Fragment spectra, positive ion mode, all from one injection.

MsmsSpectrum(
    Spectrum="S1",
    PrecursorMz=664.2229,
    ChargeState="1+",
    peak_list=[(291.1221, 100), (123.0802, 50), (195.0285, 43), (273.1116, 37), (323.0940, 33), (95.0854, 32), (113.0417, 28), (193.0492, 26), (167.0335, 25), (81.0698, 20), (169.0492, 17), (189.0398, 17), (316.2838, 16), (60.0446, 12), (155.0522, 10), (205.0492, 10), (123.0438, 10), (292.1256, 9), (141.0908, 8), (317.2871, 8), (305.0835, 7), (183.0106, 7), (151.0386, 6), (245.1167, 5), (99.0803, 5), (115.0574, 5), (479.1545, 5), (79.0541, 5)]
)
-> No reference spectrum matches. No confident formula. By mass alone: 169.0492 C8H9O4+, 141.0908 C8H13O2+, 123.0802 C8H11O+, 123.0438 C7H7O2+, 99.0803 C6H11O+, 95.0854 C7H11+, 81.0698 C6H9+, 60.0446 C2H6NO+. RT 5.7 min.

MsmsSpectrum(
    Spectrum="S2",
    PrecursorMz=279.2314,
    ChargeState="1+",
    peak_list=[(279.2311, 100, "C18H31O2+ (precursor)"), (219.0648, 97), (81.0697, 90, "C6H9+"), (95.0853, 84, "C7H11+"), (67.0542, 59, "C5H7+"), (109.1010, 41, "C8H13+"), (261.0752, 34), (243.0646, 32), (217.0854, 27), (113.0958, 27, "C7H13O+"), (99.0802, 27, "C6H11O+"), (123.1165, 24, "C9H15+"), (71.0854, 24, "C5H11+"), (85.1010, 23, "C6H13+"), (69.0698, 20, "C5H9+"), (137.1322, 18, "C10H17+"), (147.1165, 17, "C11H15+"), (93.0697, 17, "C7H9+"), (107.0853, 16, "C8H11+"), (121.1009, 16), (233.0805, 15), (133.1009, 15, "C10H13+"), (261.2207, 15, "C18H29O+ loss of H2O"), (83.0853, 14, "C6H11+"), (135.1166, 13, "C10H15+"), (79.0540, 11, "C6H7+"), (149.1322, 11, "C11H17+"), (97.1010, 11, "C7H13+")]
)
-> Ion formula C18H31O2+; adduct and structure open. (p = 1.00). RT 5.8 min.

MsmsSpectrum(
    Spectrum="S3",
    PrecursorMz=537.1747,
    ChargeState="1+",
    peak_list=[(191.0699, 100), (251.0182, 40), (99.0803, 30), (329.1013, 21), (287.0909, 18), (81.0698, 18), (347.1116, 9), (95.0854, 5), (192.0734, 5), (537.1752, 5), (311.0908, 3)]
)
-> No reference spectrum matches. No confident formula. By mass alone: 99.0803 C6H11O+, 95.0854 C7H11+, 81.0698 C6H9+. RT 5.6 min.

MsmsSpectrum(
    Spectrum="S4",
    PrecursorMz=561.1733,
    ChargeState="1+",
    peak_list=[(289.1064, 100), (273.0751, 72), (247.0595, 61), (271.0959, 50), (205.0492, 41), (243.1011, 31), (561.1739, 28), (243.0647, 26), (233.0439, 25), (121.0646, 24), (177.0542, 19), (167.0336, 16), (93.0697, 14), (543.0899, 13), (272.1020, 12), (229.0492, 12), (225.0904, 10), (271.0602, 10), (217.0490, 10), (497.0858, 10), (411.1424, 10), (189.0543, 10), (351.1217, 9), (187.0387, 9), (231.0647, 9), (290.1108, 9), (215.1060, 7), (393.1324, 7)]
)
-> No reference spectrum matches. Tentative formulas, best first: C31H29O10+ (score 0.85, explains 90%). Assuming C31H29O10+: fragments: 411.1424 C23H23O7+, 393.1324 C23H21O6+, 351.1217 C21H19O5+, 289.1064 C16H17O5+, 273.0751 C15H13O5+, 271.0959 C16H15O4+, 271.0602 C15H11O5+, 247.0595 C13H11O5+, 243.1011 C15H15O3+, 243.0647 C14H11O4+, 233.0439 C12H9O5+, 231.0647 C13H11O4+, 229.0492 C13H9O4+, 225.0904 C15H13O2+, 217.0490 C12H9O4+, 215.1060 C14H15O2+, 205.0492 C11H9O4+, 189.0543 C11H9O3+, 187.0387 C11H7O3+, 177.0542 C10H9O3+, 167.0336 C8H7O4+, 121.0646 C8H9O+, 93.0697 C7H9+. RT 5.8 min.

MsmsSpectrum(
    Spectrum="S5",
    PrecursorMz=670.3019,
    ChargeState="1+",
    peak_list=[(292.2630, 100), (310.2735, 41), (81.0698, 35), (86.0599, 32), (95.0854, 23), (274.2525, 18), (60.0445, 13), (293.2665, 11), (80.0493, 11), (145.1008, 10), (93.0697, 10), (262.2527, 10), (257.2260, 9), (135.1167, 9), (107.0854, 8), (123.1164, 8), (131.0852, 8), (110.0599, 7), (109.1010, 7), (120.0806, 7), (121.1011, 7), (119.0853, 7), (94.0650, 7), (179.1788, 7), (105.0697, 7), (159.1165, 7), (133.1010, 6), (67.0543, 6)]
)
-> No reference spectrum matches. Tentative formulas, best first: C27H48N3O16+ (score 0.27, explains 96%). By mass alone: 159.1165 C12H15+, 145.1008 C11H13+, 135.1167 C10H15+, 133.1010 C10H13+, 131.0852 C10H11+, 123.1164 C9H15+, 120.0806 C8H10N+, 119.0853 C9H11+, 110.0599 C6H8NO+, 109.1010 C8H13+, 107.0854 C8H11+, 105.0697 C8H9+, 95.0854 C7H11+, 94.0650 C6H8N+, 93.0697 C7H9+, 86.0599 C4H8NO+, 81.0698 C6H9+, 80.0493 C5H6N+, 67.0543 C5H7+, 60.0445 C2H6NO+. RT 6.0 min.

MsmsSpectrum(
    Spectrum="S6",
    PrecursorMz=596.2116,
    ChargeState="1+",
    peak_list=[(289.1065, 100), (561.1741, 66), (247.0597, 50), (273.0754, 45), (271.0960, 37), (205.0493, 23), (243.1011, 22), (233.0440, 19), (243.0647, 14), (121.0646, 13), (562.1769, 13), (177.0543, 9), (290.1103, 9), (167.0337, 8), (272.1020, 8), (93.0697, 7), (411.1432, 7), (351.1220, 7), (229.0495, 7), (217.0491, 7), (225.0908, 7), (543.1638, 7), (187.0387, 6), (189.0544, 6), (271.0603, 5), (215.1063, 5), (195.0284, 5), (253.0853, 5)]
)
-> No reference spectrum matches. Tentative formulas, best first: C31H34NO11+ (score 0.78, explains 89%). Assuming C31H34NO11+: fragment formulas: 561.1741 C31H29O10+, 543.1638 C31H27O9+, 411.1432 C23H23O7+, 351.1220 C21H19O5+, 289.1065 C16H17O5+, 273.0754 C15H13O5+, 271.0960 C16H15O4+, 271.0603 C15H11O5+, 253.0853 C16H13O3+, 247.0597 C13H11O5+, 243.1011 C15H15O3+, 243.0647 C14H11O4+, 233.0440 C12H9O5+, 229.0495 C13H9O4+, 225.0908 C15H13O2+, 217.0491 C12H9O4+, 215.1063 C14H15O2+, 205.0493 C11H9O4+, 195.0284 C9H7O5+, 189.0544 C11H9O3+, 187.0387 C11H7O3+, 177.0543 C10H9O3+, 167.0337 C8H7O4+, 121.0646 C8H9O+, 93.0697 C7H9+. Neutral losses: H2O + NH3 to 561.1741. RT 5.9 min.

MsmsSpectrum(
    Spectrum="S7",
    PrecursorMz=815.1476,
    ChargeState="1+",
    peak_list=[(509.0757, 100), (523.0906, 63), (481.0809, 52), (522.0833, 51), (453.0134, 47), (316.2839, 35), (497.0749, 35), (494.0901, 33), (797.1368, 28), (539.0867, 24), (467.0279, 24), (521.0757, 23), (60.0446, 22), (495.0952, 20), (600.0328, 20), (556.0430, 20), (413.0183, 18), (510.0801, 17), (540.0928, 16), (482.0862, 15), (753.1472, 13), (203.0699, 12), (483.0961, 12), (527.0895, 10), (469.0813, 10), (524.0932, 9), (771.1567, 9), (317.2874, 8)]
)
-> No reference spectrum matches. No confident formula. Neutral losses: H2O to 797.1368. By mass alone: 60.0446 C2H6NO+. RT 5.7 min.

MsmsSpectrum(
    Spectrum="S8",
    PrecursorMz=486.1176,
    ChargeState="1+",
    peak_list=[(450.0961, 100, "C27H16NO6+ loss of 2 H2O"), (468.1065, 53, "C27H18NO7+ loss of H2O"), (390.0705, 19), (451.0995, 17), (446.1330, 16), (469.1097, 9), (486.1181, 8, "C27H20NO8+ (precursor)"), (334.0080, 4), (339.0879, 3)]
)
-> C27H20NO8+; most likely C27H19NO8 as [M+H]+. No structure assigned. (p = 0.86). RT 5.7 min.
Possible structures for C27H19NO8 [M+H]+ (probability): Tiancimycin A, COc1ccc2c(c1O)C(=O)c1c3c(cc(O)c1C2=O)C12OC1(C(C)O)C(C#CC=CC#CC2O)N3: 0.23 | CC(O)C12OC13c1cc(O)c4c(c1NC2C#CC=CC#CC3O)C(=O)c1c(ccc(CO)c1O)C4=O: 0.03 | not listed: 0.74

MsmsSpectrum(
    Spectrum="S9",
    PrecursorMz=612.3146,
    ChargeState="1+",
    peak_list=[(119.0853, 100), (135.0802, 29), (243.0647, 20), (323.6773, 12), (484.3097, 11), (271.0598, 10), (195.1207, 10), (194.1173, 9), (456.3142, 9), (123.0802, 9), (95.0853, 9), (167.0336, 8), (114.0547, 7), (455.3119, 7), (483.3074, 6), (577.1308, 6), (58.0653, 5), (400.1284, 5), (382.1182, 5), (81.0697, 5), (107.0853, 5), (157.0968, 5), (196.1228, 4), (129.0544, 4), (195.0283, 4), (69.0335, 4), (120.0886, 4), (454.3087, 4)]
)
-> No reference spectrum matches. No confident formula. By mass alone: 135.0802 C9H11O+, 123.0802 C8H11O+, 119.0853 C9H11+, 114.0547 C5H8NO2+, 95.0853 C7H11+, 58.0653 C3H8N+. RT 5.8 min.

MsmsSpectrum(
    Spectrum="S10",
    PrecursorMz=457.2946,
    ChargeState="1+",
    peak_list=[(457.2939, 100, "C28H41O5+ (precursor)"), (99.0803, 97, "C6H11O+"), (439.2857, 85), (95.0854, 81, "C7H11+"), (81.0698, 77, "C6H9+"), (107.0853, 73, "C8H11+"), (421.2740, 69, "C28H37O3+ loss of 2 H2O"), (109.1010, 63, "C8H13+"), (71.0491, 60, "C4H7O+"), (121.1010, 60), (123.1166, 57, "C9H15+"), (69.0699, 51, "C5H9+"), (135.1166, 50, "C10H15+"), (71.0855, 44, "C5H11+"), (93.0698, 42, "C7H9+"), (83.0854, 41, "C6H11+"), (189.0908, 39, "C12H13O2+"), (133.1011, 38, "C10H13+"), (109.0645, 36, "C7H9O+"), (95.0490, 34, "C6H7O+"), (119.0854, 33, "C9H11+"), (173.0957, 32, "C12H13O+"), (137.1323, 32, "C10H17+"), (210.0370, 31), (121.0646, 30, "C8H9O+"), (139.1114, 28, "C9H15O+"), (142.0473, 27), (243.1380, 27, "C16H19O2+")]
)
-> Ion formula probably C28H41O5+. (p = 0.75). RT 5.6 min.

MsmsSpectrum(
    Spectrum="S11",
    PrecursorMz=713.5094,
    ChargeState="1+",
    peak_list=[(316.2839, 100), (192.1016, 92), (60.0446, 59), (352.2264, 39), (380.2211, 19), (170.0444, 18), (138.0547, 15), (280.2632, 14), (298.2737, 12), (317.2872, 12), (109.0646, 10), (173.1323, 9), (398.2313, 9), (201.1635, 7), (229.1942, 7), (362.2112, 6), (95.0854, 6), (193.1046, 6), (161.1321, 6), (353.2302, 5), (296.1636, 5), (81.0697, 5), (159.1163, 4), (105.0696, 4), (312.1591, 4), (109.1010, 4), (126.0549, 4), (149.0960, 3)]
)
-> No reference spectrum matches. No confident formula. By mass alone: 173.1323 C13H17+, 170.0444 C7H8NO4+, 161.1321 C12H17+, 138.0547 C7H8NO2+, 109.0646 C7H9O+, 95.0854 C7H11+, 60.0446 C2H6NO+. RT 5.6 min.

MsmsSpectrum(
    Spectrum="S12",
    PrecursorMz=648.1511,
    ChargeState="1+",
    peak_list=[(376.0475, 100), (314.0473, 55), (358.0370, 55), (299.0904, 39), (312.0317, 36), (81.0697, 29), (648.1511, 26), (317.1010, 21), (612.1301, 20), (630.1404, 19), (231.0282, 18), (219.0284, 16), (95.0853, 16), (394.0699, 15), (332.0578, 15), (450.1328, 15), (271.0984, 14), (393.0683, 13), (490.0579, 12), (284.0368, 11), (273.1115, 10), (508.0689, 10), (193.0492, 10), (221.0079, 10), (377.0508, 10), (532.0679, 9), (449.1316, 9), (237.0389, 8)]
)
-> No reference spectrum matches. Tentative formulas, best first: C27H31NNaO16+ (score 0.28, explains 100%); C24H30N3O18+ (score 0.10, explains 100%). Neutral losses: H2O to 630.1404, 2 H2O to 612.1301. By mass alone: 95.0853 C7H11+, 81.0697 C6H9+. RT 5.5 min.

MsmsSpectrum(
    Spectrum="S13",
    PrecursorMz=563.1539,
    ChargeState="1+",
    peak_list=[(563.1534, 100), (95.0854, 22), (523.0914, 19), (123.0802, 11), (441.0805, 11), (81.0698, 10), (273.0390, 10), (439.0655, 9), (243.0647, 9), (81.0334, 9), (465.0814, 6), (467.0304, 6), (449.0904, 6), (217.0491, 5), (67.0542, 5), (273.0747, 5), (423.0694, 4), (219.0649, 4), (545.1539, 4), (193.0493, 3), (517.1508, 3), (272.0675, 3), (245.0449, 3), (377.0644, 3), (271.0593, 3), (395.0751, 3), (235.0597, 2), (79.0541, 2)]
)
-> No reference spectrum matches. No confident formula. By mass alone: 123.0802 C8H11O+, 95.0854 C7H11+, 81.0698 C6H9+, 81.0334 C5H5O+, 79.0541 C6H7+, 67.0542 C5H7+. RT 5.5 min.

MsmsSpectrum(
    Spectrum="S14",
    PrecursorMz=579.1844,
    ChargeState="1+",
    peak_list=[(289.1064, 100, "C16H17O5+"), (247.0596, 69, "C13H11O5+"), (271.0959, 52, "C16H15O4+"), (273.0754, 36, "C15H13O5+"), (243.1011, 33, "C15H15O3+"), (233.0439, 26, "C12H9O5+"), (205.0492, 22, "C11H9O4+"), (167.0336, 20, "C8H7O4+"), (243.0646, 18, "C14H11O4+"), (561.1797, 17), (393.1323, 14, "C23H21O6+"), (187.0387, 13, "C11H7O3+"), (121.0646, 12, "C8H9O+"), (351.1218, 12, "C21H19O5+"), (189.0542, 11, "C11H9O3+"), (93.0697, 11, "C7H9+"), (543.1711, 11), (195.0284, 10, "C9H7O5+"), (225.0903, 10, "C15H13O2+"), (177.0542, 9, "C10H9O3+"), (217.0492, 9, "C12H9O4+"), (527.0962, 9), (290.1105, 9), (411.1421, 8, "C23H23O7+"), (215.1058, 8, "C14H15O2+"), (229.0491, 8, "C13H9O4+"), (369.1319, 8, "C21H21O6+"), (272.1013, 7)]
)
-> C31H31O11+; most likely C31H30O11 as [M+H]+. No structure assigned. (p = 0.78). RT 5.7 min.

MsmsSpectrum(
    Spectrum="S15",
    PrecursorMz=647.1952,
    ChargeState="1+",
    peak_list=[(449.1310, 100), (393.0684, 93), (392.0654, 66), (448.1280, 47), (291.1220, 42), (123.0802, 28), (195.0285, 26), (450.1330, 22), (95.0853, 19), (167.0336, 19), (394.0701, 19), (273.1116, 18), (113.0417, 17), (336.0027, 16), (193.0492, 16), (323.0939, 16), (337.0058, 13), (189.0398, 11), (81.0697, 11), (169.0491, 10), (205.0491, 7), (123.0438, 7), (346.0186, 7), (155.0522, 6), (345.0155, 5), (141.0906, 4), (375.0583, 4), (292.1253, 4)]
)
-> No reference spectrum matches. No confident formula. By mass alone: 169.0491 C8H9O4+, 123.0802 C8H11O+, 123.0438 C7H7O2+, 95.0853 C7H11+, 81.0697 C6H9+. RT 5.7 min.

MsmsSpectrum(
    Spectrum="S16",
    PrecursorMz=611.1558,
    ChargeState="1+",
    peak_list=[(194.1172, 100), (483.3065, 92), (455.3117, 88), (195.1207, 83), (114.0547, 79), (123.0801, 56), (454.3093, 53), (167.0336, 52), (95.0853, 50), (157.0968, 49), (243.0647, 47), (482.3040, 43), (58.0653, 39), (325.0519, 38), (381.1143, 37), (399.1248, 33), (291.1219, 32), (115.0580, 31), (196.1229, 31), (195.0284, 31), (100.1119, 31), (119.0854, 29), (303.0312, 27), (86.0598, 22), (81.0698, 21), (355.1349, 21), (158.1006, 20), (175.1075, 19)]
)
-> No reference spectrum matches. No confident formula. By mass alone: 157.0968 C7H13N2O2+, 123.0801 C8H11O+, 119.0854 C9H11+, 114.0547 C5H8NO2+, 100.1119 C6H14N+, 95.0853 C7H11+, 86.0598 C4H8NO+, 81.0698 C6H9+, 58.0653 C3H8N+. RT 5.8 min.

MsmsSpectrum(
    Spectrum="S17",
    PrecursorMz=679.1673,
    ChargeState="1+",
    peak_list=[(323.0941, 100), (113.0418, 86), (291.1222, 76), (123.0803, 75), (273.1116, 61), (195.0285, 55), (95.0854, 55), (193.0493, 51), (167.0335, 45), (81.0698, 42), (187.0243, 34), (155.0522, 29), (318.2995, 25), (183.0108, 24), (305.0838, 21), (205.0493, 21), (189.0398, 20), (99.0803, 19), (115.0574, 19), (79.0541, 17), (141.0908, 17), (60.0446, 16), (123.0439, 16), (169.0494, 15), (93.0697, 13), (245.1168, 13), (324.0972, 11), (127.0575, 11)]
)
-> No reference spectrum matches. No confident formula. By mass alone: 169.0494 C8H9O4+, 141.0908 C8H13O2+, 123.0803 C8H11O+, 123.0439 C7H7O2+, 99.0803 C6H11O+, 95.0854 C7H11+, 93.0697 C7H9+, 81.0698 C6H9+, 79.0541 C6H7+, 60.0446 C2H6NO+. RT 5.9 min.

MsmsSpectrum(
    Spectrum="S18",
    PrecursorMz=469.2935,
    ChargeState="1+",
    peak_list=[(469.2941, 100, "C29H41O5+ (precursor)"), (203.1064, 74, "C13H15O2+"), (99.0803, 71, "C6H11O+"), (181.1219, 65, "C11H17O2+"), (451.2888, 43), (123.0912, 41), (251.1429, 40, "C18H19O+"), (163.1114, 39, "C11H15O+"), (81.0698, 37, "C6H9+"), (69.0699, 36, "C5H9+"), (95.0855, 33, "C7H11+"), (123.0799, 33, "C8H11O+"), (139.1116, 33, "C9H15O+"), (121.1010, 32), (107.0854, 32, "C8H11+"), (269.1523, 31, "C18H21O2+"), (109.1011, 30, "C8H13+"), (321.1848, 30, "C22H25O2+"), (201.0907, 27, "C13H13O2+"), (123.1165, 26, "C9H15+"), (433.2758, 25), (267.1366, 25, "C18H19O2+"), (210.0370, 25), (441.2610, 25), (97.0646, 24, "C6H9O+"), (195.1371, 23, "C12H19O2+"), (85.0647, 22, "C5H9O+"), (438.2232, 22)]
)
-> Ion formula probably C29H41O5+. (p = 0.70). RT 6.0 min.

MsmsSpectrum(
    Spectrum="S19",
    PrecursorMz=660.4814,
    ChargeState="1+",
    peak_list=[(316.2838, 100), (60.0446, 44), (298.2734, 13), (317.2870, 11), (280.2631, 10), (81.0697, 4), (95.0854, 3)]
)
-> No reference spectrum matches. Tentative formulas, best first: C39H66NO7+ (score 0.73, explains 81%). Assuming C39H66NO7+: peaks explained: 316.2838 C18H38NO3+, 298.2734 C18H36NO2+, 280.2631 C18H34NO+, 60.0446 C2H6NO+. RT 5.7 min.

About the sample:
Species: Alternaria
Mass spectrometer: Q Exactive
Study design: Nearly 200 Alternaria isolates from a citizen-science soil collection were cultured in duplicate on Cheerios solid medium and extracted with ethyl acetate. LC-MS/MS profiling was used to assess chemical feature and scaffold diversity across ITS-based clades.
Time: 3 weeks
Extract: ethyl acetate
Method: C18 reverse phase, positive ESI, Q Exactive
Material: fungal culture extract
Data set: Chemical and Genetic Fungal Diversity
Tags: LCMS, ALTERNARIA
